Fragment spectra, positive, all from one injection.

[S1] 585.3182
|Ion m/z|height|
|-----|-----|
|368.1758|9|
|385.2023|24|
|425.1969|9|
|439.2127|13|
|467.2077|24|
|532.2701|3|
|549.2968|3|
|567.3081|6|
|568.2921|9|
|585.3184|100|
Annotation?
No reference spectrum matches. Formula: undetermined. Retention 0.6 min.

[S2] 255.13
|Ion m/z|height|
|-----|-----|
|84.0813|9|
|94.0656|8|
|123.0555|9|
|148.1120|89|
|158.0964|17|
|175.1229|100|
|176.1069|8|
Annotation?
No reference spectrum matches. Formula: undetermined. Retention 0.6 min.

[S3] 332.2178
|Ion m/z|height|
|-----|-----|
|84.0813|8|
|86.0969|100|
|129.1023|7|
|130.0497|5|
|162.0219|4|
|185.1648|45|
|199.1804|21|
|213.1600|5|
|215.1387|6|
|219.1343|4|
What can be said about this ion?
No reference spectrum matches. Formula: undetermined. By mass alone: 86.0969 C5H12N+, 84.0813 C5H10N+. Retention 0.6 min.

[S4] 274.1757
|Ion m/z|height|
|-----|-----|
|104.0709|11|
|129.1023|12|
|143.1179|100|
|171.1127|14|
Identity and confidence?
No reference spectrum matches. Formula: undetermined. By mass alone: 104.0709 C4H10NO2+. Retention 0.6 min.

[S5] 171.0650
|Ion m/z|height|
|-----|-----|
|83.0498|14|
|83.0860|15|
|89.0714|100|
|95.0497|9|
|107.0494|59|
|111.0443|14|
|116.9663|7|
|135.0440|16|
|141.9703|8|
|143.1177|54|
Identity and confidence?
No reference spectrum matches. Formula: undetermined. By mass alone: 95.0497 C6H7O+, 89.0714 C3H9N2O+, 83.0860 C6H11+, 83.0498 C5H7O+. Retention 0.6 min.

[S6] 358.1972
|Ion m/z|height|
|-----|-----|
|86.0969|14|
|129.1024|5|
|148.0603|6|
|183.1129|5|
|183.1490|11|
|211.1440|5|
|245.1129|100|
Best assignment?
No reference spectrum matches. Formula: undetermined. By mass alone: 86.0969 C5H12N+. Retention 0.6 min.

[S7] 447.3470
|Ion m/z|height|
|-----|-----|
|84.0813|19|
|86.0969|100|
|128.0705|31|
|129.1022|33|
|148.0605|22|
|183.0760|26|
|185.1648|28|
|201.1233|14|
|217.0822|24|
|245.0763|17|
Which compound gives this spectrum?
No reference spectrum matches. Formula: undetermined. By mass alone: 86.0969 C5H12N+, 84.0813 C5H10N+. Retention 0.6 min.

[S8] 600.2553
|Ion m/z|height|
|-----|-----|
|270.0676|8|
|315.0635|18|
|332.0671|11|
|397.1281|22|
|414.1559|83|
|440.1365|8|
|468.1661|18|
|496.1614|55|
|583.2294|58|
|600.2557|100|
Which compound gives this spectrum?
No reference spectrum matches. Formula: undetermined. Retention 0.6 min.

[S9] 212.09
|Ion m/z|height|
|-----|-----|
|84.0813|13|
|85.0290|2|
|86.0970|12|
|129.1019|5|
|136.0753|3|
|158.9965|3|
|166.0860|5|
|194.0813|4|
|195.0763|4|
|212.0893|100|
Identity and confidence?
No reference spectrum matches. Formula: undetermined. By mass alone: 86.0970 C5H12N+, 85.0290 C4H5O2+, 84.0813 C5H10N+. Retention 0.6 min.

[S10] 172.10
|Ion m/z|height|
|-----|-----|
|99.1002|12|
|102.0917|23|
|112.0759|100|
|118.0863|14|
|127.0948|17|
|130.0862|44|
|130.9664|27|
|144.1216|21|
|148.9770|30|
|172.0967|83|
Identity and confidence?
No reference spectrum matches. Formula: undetermined. Retention 0.6 min.

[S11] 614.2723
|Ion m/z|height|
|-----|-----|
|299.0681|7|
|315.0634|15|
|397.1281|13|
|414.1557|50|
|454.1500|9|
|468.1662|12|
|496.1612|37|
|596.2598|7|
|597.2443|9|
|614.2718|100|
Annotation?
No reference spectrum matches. Formula: undetermined. Retention 0.6 min.

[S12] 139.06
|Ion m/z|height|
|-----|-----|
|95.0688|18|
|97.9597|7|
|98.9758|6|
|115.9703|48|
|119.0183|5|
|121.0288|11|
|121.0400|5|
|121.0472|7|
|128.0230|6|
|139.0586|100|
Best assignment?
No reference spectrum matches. Formula: undetermined. Retention 0.6 min.

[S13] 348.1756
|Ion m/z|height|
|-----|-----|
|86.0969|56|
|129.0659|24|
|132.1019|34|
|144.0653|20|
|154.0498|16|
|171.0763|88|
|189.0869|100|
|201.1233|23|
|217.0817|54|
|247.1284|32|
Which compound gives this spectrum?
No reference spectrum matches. Formula: undetermined. By mass alone: 171.0763 C7H11N2O3+, 144.0653 C6H10NO3+, 129.0659 C5H9N2O2+, 86.0969 C5H12N+. Retention 0.7 min.

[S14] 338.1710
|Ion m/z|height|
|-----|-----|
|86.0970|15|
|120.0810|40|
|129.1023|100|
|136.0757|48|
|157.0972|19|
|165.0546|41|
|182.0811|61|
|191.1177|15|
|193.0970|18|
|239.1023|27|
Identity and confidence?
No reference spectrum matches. Formula: undetermined. By mass alone: 120.0810 C8H10N+, 86.0970 C5H12N+. Retention 0.7 min.

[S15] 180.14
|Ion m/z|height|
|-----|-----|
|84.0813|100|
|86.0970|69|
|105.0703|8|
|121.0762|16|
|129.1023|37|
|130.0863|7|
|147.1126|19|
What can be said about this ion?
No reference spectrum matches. Formula: undetermined. By mass alone: 105.0703 C8H9+, 86.0970 C5H12N+, 84.0813 C5H10N+. Retention 0.7 min.

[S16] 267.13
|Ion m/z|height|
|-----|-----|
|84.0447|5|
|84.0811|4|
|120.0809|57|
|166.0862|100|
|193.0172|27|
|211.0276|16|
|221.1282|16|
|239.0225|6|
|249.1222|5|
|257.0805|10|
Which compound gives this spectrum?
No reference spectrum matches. Formula: undetermined. Retention 0.7 min.

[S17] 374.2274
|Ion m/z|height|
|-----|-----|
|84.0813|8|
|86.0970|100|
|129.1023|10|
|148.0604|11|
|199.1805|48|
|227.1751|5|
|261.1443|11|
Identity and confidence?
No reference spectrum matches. Formula: undetermined. By mass alone: 86.0970 C5H12N+, 84.0813 C5H10N+. Retention 0.7 min.

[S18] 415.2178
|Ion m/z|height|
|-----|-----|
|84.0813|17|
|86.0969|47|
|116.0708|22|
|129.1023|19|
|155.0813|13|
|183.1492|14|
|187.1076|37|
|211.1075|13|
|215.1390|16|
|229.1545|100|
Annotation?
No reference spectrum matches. Formula: undetermined. By mass alone: 116.0708 C5H10NO2+, 86.0969 C5H12N+, 84.0813 C5H10N+. Retention 0.7 min.

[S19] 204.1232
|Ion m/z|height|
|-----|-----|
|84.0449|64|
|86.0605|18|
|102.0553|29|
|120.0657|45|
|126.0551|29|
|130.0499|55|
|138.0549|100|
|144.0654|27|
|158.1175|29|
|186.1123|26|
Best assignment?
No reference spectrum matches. Formula: undetermined. By mass alone: 144.0654 C6H10NO3+, 130.0499 C5H8NO3+, 120.0657 C4H10NO3+, 102.0553 C4H8NO2+, 86.0605 C4H8NO+, 84.0449 C4H6NO+. Retention 0.7 min.

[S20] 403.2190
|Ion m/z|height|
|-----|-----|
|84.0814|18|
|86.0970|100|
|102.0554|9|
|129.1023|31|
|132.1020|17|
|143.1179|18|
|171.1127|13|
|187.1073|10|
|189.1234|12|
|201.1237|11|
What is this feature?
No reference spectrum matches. Formula: undetermined. By mass alone: 102.0554 C4H8NO2+, 86.0970 C5H12N+, 84.0814 C5H10N+. Retention 0.7 min.

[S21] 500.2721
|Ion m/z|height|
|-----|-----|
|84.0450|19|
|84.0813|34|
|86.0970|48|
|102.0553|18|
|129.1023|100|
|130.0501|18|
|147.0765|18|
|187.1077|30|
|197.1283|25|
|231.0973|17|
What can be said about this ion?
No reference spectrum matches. Formula: undetermined. By mass alone: 147.0765 C5H11N2O3+, 130.0501 C5H8NO3+, 102.0553 C4H8NO2+, 86.0970 C5H12N+, 84.0813 C5H10N+, 84.0450 C4H6NO+. Retention 0.7 min.

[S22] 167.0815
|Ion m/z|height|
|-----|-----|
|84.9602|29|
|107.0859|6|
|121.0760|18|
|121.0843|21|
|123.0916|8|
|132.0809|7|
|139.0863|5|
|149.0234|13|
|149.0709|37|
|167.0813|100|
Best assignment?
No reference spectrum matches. Formula: undetermined. By mass alone: 123.0916 C7H11N2+, 121.0760 C7H9N2+. Retention 0.7 min.

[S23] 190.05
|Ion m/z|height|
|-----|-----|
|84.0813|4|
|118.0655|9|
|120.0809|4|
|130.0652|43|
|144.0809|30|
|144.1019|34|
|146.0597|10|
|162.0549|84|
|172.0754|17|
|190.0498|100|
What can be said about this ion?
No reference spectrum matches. Formula: undetermined. By mass alone: 130.0652 C9H8N+, 118.0655 C8H8N+. Retention 0.7 min.

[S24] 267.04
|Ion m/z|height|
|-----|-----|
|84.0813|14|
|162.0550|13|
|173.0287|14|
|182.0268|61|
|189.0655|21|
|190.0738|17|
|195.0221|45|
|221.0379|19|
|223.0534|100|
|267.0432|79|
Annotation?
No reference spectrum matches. Formula: undetermined. By mass alone: 84.0813 C5H10N+. Retention 0.7 min.

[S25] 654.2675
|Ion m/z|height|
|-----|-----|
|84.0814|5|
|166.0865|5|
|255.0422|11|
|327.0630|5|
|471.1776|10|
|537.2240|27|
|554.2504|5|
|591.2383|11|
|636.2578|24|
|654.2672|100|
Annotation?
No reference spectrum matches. Formula: undetermined. By mass alone: 84.0814 C5H10N+. Retention 0.8 min.

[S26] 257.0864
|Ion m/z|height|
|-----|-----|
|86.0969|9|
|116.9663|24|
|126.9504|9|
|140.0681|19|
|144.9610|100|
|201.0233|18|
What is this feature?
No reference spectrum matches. Formula: undetermined. Retention 0.8 min.

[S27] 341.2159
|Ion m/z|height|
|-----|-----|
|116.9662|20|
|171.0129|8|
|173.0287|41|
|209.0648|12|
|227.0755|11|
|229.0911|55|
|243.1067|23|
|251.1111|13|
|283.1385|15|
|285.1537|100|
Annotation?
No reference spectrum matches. Formula: undetermined. Retention 0.8 min.

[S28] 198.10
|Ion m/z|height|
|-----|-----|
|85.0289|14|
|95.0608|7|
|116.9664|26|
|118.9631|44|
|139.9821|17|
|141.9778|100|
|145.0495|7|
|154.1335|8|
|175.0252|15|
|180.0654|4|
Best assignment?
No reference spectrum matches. Formula: undetermined. By mass alone: 95.0608 C5H7N2+. Retention 0.8 min.

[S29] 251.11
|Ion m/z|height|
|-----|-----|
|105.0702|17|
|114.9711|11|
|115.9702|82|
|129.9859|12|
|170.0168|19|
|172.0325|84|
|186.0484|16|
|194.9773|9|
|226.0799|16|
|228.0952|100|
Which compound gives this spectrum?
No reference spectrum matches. Formula: undetermined. By mass alone: 105.0702 C8H9+. Retention 0.8 min.

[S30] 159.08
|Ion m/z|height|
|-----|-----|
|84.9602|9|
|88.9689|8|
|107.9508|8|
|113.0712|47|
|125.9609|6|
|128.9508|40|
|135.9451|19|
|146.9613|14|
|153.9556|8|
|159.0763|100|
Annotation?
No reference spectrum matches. Formula: undetermined. Retention 0.8 min.

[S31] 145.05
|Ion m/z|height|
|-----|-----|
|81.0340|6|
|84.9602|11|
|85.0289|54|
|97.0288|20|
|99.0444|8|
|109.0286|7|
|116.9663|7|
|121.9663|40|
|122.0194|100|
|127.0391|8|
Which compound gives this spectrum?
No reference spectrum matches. Formula: undetermined. By mass alone: 99.0444 C5H7O2+, 97.0288 C5H5O2+, 85.0289 C4H5O2+, 81.0340 C5H5O+. Retention 0.8 min.

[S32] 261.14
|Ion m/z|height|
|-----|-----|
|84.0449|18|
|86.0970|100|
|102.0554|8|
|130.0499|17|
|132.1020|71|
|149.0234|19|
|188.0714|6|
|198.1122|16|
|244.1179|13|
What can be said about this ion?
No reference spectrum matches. Formula: undetermined. By mass alone: 102.0554 C4H8NO2+, 86.0970 C5H12N+, 84.0449 C4H6NO+. Retention 0.8 min.

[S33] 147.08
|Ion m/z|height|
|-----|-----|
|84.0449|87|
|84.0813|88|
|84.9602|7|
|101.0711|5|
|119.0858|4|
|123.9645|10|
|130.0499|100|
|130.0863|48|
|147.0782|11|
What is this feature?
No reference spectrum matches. Formula: undetermined. By mass alone: 84.0813 C5H10N+. Retention 0.9 min.

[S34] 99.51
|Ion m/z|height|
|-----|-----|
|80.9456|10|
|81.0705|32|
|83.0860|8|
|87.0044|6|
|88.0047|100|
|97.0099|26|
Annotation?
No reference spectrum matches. Formula: undetermined. Retention 0.9 min.

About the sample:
Species: Streptomyces albus
MS platform: Q Exactive
Study design: Streptomyces albus J1074 was grown on ISP2 agar for 6 days and extracted with butanol and methanol. An uninoculated ISP2 agar extract serves as the medium blank for metabolite profiling.
Preparation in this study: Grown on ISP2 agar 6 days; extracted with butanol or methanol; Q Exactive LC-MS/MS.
Time: 6 days
Strain: J1074
Medium: ISP2 agar
Extract: methanol
Title: Streptomyces albus J1074
